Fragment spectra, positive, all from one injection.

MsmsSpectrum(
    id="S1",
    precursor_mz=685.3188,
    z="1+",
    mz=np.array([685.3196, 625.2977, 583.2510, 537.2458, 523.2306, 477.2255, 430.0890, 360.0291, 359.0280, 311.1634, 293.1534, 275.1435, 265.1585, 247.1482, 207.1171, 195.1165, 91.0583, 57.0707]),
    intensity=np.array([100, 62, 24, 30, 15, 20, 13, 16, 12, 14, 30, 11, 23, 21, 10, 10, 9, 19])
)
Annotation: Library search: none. No formula scored well. Precursor loses C2H4O2 to 625.2977. Retention 8.1 min.

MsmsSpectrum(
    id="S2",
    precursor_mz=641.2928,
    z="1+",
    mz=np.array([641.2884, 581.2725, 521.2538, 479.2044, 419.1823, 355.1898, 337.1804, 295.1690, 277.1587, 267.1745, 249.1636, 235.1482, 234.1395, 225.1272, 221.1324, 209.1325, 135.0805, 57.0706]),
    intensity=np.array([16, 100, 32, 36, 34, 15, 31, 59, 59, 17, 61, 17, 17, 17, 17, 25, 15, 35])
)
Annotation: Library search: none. No formula scored well. By mass alone: 135.0805 C9H11O+. Retention 8.0 min.

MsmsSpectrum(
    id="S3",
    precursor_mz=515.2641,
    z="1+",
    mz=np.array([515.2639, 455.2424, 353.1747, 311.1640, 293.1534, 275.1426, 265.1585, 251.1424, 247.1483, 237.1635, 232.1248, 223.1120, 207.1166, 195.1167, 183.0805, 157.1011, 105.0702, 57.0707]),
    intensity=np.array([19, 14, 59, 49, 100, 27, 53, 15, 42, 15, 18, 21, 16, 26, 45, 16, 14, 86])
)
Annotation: Tentative composition C29H39O8+. Estimated probability 0.63. Retention 8.2 min.
Fragment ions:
- 515.2639 C29H39O8+ precursor
- 455.2424 C27H35O6+ (loss of C2H4O2)
- 353.1747 C22H25O4+
- 311.1640 C20H23O3+
- 293.1534 C20H21O2+
- 275.1426 C20H19O+
- 265.1585 C19H21O+
- 251.1424 C18H19O+
- 247.1483 C19H19+
- 237.1635 C18H21+
- 232.1248 C18H16+•
- 223.1120 C16H15O+
- 207.1166 C16H15+
- 195.1167 C15H15+
- 183.0805 C13H11O+
- 157.1011 C12H13+
- 105.0702 C8H9+
- 57.0707 C4H9+

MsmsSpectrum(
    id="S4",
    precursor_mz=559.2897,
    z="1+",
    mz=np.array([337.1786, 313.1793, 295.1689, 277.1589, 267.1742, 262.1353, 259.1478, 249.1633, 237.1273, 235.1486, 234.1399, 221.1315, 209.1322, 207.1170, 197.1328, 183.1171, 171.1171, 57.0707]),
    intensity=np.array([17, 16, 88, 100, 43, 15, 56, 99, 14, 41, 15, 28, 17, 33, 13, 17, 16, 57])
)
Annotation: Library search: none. Candidate ion formulas, none certain: C31H43O9+ (score 0.15, explains 85%). By mass alone: 171.1171 C13H15+. Retention 8.0 min.

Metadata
Sample origin: Agave tequilana
MS platform: Orbitrap Fusion
Setting: botanical garden, adult live plants
Material: leaf
Study: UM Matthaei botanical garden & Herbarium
